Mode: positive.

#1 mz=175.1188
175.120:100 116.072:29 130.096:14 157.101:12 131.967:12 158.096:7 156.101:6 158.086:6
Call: Composition C6H15N4O2+; not identified further. Eluted at 17 s.

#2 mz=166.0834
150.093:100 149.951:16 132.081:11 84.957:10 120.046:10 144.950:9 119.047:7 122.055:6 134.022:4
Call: Ion formula probably C7H13NNaO2+. This ion alone may not settle the call. Some main peaks are unassigned, so the spectrum may be mixed. Eluted at 18 s.

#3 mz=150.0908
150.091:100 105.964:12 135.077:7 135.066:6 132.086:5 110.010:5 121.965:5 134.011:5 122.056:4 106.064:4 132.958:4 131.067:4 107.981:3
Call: Composition C9H12NO+; not identified further. This scan alone may not settle the call. Eluted at 19 s.

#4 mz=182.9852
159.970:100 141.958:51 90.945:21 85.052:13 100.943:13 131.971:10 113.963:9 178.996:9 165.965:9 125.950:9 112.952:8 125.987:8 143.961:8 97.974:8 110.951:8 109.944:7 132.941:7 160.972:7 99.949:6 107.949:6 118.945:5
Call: Likely inorganic or metal-containing ion. (p = 0.80). Eluted at 21 s.

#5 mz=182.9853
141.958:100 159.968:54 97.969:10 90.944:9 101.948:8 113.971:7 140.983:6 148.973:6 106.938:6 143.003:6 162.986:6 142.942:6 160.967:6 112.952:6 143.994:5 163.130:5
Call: Likely inorganic or metal-containing ion. (p = 0.80). Eluted at 52 s.

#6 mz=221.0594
221.059:100[precursor] 186.089:34 185.080:12 205.010:3 171.069:2 187.114:2 194.037:2 196.061:2 197.013:2 187.087:2 160.989:2 219.010:2 143.066:2 156.981:2 169.053:2 201.950:2 107.051:2 151.979:2 195.044:2 207.058:2 158.070:1[C9H8N3+ (loss of CH2ClN)] 168.054:1
Call: Ion formula probably C10H10ClN4+. (p = 0.56). Eluted at 78 s.

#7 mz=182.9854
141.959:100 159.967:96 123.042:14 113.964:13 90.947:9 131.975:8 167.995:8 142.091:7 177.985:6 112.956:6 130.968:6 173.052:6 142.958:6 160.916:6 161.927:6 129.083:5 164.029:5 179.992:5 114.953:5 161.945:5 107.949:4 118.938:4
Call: Likely inorganic or metal-containing ion. (p = 0.80). Eluted at 85 s.

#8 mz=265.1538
177.054:100[C10H9O3+ feruloyl acylium] 265.156:45[precursor] 178.059:12 145.031:7 170.011:3
Call: Likely Feruloylputrescine, COc1cc(C=CC(=O)NCCCCN)ccc1O (C14H20N2O3, [M+H]+). Likely class: Cinnamic acids and derivatives. This scan alone may not settle the call. (p = 0.74). Eluted at 90 s.
Structure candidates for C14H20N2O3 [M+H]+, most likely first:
- Feruloylputrescine, COc1cc(C=CC(=O)NCCCCN)ccc1O, p=0.74
- none of these, p=0.26

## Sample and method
Species: Citrus sinensis
MS platform: maXis 4G
Extract: ethanol
Strain: Valencia orange
Material: leaf
Project: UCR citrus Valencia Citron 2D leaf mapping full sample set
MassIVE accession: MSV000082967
